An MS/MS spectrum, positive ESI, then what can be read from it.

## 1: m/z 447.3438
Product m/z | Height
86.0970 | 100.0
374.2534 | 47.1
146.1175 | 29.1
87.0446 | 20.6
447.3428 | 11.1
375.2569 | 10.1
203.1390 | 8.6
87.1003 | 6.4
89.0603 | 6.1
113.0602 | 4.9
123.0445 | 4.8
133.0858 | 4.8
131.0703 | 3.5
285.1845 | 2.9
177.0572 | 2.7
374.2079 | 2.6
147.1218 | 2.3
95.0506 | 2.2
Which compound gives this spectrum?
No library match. Tentative formulas, best first: C23H47N2O6+ 0.21. By mass alone: 89.0603 C4H9O2+, 87.0446 C4H7O2+, 86.0970 C5H12N+. RT 119 s.

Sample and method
Source given for the study: environmental samples
Instrument: Q-Exactive
Preparation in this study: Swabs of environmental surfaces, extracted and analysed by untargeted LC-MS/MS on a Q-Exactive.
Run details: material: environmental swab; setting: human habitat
Project: MS Human Habitat Group 2
Repository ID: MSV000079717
